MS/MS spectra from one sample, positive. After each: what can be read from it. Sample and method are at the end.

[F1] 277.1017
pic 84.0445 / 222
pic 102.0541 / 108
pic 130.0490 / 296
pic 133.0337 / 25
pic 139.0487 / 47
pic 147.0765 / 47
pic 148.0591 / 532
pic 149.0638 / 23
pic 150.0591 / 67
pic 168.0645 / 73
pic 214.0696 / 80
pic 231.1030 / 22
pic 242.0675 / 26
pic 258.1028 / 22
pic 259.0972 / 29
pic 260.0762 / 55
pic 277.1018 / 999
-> Likely .gamma.-Glutamyl-L-glutamic Acid, NC(CCC(=O)NC(CCC(=O)O)C(=O)O)C(=O)O (C10H16N2O7, [M+H]+). (p = 0.79). It comes off at 20 s.
Structure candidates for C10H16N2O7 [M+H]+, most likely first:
  .gamma.-Glutamyl-L-glutamic Acid, NC(CCC(=O)NC(CCC(=O)O)C(=O)O)C(=O)O, p=79%
  Glu-glu, NC(CCC(=O)O)C(=O)NC(CCC(=O)O)C(=O)O, p=5%
  none of these, p=16%
Assigned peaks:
  277.1018: precursor
  260.0762: C10H14NO7+
  214.0696: C9H12NO5+
  168.0645: C8H10NO3+
  148.0591: C5H10NO4+ (piece *NC(CCC(=O)O)C(=O)O)
  147.0765: C5H11N2O3+ (piece *NC(=O)CCC(N)C(=O)O)
  139.0487: C6H7N2O2+
  130.0490: C5H8NO3+ (piece *C(=O)CCC(N)C(=O)O)
  102.0541: C4H8NO2+ (piece *CCC(N)C(=O)O)
  84.0445: C4H6NO+

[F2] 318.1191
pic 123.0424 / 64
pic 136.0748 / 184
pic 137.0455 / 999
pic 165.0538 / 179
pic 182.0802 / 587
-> No confident match or formula. It comes off at 24 s.

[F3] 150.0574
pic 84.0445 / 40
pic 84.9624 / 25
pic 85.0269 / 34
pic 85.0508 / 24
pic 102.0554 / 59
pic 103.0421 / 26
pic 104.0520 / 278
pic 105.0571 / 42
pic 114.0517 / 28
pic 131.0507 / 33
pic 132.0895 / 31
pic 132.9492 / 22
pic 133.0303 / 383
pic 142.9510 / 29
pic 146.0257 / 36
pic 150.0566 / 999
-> Likely Methionine, CSCCC(N)C(=O)O (C5H11NO2S, [M+H]+). Likely class: Carboxylic acids and derivatives. (p = 0.87). It comes off at 27 s.
Structure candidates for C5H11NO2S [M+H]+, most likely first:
  Methionine, CSCCC(N)C(=O)O, p=87%
  none of these, p=13%
Assigned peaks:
  150.0566: precursor
  133.0303: C5H9O2S+
  104.0520: C4H10NS+
  102.0554: C4H8NO2+
  85.0269: C4H5O2+
  84.0445: C4H6NO+

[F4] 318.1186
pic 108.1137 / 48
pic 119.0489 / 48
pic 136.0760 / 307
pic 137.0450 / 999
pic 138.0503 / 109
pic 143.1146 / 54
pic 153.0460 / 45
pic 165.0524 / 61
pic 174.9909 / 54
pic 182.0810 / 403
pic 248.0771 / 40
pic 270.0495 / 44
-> No annotation. It comes off at 27 s.

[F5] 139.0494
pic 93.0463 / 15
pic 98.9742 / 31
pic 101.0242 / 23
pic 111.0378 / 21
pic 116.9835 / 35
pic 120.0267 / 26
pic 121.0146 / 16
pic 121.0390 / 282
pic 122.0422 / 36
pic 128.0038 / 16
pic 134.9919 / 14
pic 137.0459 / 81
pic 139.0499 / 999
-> Tentatively Urocanic acid, O=C(O)C=Cc1cnc[nH]1 (C6H6N2O2, [M+H]+). This scan alone may not settle the call. (p = 0.61). It comes off at 28 s.
Structure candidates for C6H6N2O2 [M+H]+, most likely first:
  Urocanic acid, O=C(O)C=Cc1cnc[nH]1, p=61%
  none of these, p=39%
Assigned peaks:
  139.0499: precursor
  121.0390: C6H5N2O+

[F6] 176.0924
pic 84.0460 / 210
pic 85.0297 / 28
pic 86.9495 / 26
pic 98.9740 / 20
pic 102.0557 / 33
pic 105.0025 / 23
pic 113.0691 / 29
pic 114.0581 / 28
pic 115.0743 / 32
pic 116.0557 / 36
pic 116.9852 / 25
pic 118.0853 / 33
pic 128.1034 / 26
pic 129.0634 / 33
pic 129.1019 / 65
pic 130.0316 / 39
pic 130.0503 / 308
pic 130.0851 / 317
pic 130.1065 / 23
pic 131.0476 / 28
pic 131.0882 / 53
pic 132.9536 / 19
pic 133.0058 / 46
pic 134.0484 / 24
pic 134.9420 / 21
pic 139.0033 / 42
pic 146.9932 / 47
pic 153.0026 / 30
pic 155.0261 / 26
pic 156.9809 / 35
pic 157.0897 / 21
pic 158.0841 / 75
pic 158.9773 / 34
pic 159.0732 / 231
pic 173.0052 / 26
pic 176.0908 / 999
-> The ion is C7H14NO4+. This scan alone may not settle the call. It comes off at 28 s.

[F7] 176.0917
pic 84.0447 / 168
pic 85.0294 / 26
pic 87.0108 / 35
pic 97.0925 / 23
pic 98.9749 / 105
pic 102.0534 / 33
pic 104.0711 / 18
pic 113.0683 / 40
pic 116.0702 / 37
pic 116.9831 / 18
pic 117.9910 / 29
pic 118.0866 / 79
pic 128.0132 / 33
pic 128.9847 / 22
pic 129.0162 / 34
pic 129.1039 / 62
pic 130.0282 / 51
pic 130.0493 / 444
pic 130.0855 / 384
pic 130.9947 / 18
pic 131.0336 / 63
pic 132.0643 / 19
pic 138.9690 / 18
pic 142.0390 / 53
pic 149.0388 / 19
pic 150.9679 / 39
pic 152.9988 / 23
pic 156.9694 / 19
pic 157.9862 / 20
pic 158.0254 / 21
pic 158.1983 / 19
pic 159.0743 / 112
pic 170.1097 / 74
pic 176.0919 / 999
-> Tentatively Poly(gamma-ethyl L-glutamate), CCOC(=O)CCC(N)C(=O)O (C7H13NO4, [M+H]+). (p = 0.64). It comes off at 29 s.
Structure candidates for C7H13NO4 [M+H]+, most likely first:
  Poly(gamma-ethyl L-glutamate), CCOC(=O)CCC(N)C(=O)O, p=64%
  none of these, p=36%
Assigned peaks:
  176.0919: precursor
  132.0643: C5H10NO3+
  131.0336: C5H7O4+
  130.0855: C6H12NO2+
  130.0493: C5H8NO3+
  118.0866: C5H12NO2+
  116.0702: C5H10NO2+
  104.0711: C4H10NO2+
  102.0534: C4H8NO2+
  85.0294: C4H5O2+
  84.0447: C4H6NO+

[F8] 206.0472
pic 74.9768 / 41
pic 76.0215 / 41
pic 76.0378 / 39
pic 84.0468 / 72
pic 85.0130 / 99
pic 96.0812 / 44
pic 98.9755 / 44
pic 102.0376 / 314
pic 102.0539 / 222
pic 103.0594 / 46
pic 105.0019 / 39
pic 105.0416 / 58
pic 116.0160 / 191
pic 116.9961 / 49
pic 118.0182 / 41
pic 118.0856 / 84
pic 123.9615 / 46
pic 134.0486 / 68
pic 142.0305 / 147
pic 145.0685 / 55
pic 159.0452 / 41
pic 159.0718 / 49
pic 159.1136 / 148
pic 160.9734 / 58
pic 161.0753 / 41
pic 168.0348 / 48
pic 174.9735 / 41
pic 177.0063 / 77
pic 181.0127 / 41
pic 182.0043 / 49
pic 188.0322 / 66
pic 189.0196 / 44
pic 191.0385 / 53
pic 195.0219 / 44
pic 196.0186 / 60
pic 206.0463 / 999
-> Ion formula probably C7H12NO4S+. It comes off at 31 s.

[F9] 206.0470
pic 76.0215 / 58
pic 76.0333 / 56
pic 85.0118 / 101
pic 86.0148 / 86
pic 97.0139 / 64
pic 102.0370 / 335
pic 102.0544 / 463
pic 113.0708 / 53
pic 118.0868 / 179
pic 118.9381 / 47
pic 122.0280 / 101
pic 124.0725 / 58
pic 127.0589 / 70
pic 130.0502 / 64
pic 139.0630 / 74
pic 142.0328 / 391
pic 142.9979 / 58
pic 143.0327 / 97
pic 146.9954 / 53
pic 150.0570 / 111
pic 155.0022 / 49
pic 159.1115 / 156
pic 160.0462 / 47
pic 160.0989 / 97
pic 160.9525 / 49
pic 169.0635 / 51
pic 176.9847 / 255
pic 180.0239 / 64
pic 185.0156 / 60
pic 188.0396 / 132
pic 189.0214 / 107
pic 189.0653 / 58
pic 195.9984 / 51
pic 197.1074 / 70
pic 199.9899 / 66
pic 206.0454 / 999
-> Ion formula probably C7H12NO4S+. (p = 0.66). It comes off at 32 s.
Structure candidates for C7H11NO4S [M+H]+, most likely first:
  Dacisteine, CC(=O)NC(CSC(C)=O)C(=O)O, p=23%
  none of these, p=77%
Assigned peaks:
  206.0454: precursor
  189.0214: C7H9O4S+
  150.0570: C5H12NO2S+
  143.0327: C6H7O4+
  142.0328: C6H8NOS+
  130.0502: C5H8NO3+
  122.0280: C3H8NO2S+
  118.0868: C5H12NO2+
  102.0544: C4H8NO2+
  102.0370: C4H8NS+
  85.0118: C4H5S+
  76.0215: C2H6NS+

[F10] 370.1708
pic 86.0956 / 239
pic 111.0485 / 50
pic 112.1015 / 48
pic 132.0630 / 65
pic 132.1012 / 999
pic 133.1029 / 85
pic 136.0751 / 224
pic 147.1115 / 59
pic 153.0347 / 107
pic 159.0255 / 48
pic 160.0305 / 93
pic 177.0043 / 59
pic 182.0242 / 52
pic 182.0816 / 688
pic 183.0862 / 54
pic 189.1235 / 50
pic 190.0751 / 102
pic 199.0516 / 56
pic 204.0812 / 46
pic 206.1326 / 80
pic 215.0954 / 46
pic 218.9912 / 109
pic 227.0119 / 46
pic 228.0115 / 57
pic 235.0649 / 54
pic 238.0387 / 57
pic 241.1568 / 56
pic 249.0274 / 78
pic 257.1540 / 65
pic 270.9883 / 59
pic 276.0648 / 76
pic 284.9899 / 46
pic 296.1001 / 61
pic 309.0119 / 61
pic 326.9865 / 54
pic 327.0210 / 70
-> Small ions: 147.1115 C6H15N2O2+, 86.0956 C5H12N+. Possible markers: 86.0956 (leucine or isoleucine immonium). It comes off at 33 s.

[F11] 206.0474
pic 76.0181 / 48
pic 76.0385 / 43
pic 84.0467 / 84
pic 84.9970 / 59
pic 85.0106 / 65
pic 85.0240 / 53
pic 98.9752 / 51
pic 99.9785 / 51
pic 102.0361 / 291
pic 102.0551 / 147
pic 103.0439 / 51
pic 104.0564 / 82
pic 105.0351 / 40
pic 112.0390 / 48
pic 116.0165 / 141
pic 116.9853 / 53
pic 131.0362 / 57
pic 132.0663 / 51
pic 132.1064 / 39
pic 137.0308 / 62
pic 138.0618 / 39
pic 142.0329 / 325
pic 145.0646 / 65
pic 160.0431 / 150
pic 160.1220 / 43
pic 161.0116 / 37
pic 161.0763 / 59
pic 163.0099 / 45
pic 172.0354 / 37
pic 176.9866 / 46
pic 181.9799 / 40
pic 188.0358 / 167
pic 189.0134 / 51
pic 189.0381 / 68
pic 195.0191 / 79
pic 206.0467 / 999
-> Ion formula probably C7H12NO4S+. (p = 0.73). It comes off at 33 s.
Assigned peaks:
  206.0467: precursor
  188.0358: C7H10NO3S+
  160.0431: C6H10NO2S+
  142.0329: C6H8NOS+
  132.0663: C5H10NO3+
  116.0165: C4H6NOS+
  112.0390: C5H6NO2+
  105.0351: C4H9OS+
  102.0551: C4H8NO2+
  102.0361: C4H8NS+
  98.9752: H3O4S+
  85.0106: C4H5S+
  76.0385: C2H6NO2+

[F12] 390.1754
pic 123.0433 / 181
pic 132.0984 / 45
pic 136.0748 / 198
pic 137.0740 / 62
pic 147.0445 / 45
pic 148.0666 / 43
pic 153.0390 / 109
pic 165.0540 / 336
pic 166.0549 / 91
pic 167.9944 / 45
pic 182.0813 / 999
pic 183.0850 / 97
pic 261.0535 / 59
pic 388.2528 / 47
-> Ion formula probably C17H28NO9+. (p = 0.56). It comes off at 35 s.
Assigned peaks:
  182.0813: C9H12NO3+
  165.0540: C9H9O3+
  153.0390: C4H9O6+
  147.0445: C9H7O2+
  136.0748: C8H10NO+
  123.0433: C7H7O2+

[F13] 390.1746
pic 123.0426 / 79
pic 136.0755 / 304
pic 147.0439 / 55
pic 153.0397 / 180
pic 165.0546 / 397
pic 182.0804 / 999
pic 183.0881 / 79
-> Ion formula probably C17H28NO9+. (p = 0.56). It comes off at 36 s.
Assigned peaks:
  182.0804: C9H12NO3+
  165.0546: C9H9O3+
  153.0397: C4H9O6+
  147.0439: C9H7O2+
  136.0755: C8H10NO+
  123.0426: C7H7O2+

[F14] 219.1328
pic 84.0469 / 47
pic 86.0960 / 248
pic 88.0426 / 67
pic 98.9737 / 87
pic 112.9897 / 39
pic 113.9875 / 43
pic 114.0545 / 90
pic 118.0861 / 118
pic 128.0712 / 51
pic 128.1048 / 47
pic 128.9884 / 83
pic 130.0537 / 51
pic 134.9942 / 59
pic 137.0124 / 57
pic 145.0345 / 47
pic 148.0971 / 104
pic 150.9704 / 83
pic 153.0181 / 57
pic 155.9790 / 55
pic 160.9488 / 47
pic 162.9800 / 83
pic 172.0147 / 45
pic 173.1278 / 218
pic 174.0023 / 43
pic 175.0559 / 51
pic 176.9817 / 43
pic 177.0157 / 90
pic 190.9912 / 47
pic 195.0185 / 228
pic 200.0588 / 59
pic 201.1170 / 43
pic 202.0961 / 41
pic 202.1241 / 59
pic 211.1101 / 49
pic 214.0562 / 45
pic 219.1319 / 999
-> Ion formula probably C9H19N2O4+. It comes off at 37 s.

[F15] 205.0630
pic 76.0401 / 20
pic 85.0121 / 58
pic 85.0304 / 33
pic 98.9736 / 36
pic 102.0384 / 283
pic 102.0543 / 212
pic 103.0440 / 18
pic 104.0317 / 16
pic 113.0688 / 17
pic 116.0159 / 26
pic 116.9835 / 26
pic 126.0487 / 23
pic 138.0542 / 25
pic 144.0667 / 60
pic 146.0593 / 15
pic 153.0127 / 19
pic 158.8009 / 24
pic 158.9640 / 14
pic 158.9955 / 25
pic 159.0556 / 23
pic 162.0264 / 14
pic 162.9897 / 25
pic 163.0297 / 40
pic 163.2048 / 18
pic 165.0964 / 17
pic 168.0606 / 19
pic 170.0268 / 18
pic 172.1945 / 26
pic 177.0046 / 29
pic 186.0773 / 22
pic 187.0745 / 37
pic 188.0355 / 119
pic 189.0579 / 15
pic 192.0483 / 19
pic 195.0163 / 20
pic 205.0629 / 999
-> Likely formula C7H12N2O3S ([M+H]+, ion C7H13N2O3S+). It comes off at 38 s.

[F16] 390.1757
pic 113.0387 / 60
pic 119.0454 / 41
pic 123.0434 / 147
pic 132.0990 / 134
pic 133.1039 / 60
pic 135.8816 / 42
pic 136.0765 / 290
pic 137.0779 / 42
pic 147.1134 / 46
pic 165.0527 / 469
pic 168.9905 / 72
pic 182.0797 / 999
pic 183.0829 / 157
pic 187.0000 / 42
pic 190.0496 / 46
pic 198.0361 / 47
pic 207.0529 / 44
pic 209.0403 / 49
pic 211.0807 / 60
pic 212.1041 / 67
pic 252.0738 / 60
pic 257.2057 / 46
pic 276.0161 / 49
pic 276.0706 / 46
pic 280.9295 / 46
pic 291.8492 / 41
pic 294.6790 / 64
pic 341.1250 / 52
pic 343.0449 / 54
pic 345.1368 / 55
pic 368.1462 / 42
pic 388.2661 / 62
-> Ion formula probably C17H28NO9+. (p = 0.56). It comes off at 38 s.
Assigned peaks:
  341.1250: C16H21O8+
  276.0706: C10H14NO8+
  211.0807: C7H15O7+
  190.0496: C10H8NO3+
  182.0797: C9H12NO3+
  165.0527: C9H9O3+
  136.0765: C8H10NO+
  123.0434: C7H7O2+
  113.0387: C9H5+

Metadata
Organism or sample type: Mus musculus
Instrument: maXis
Preparation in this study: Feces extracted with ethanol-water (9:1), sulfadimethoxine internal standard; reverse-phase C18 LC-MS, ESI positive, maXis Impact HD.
Material: feces
Treatment: high-fat diet
Genotype: wild type
Time: 6 months
Strain: C57Bl/6
Antibiotics: none
Health: NASH, obesity
Method: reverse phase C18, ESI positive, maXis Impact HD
Extract: ethanol-water (9:1)
Project: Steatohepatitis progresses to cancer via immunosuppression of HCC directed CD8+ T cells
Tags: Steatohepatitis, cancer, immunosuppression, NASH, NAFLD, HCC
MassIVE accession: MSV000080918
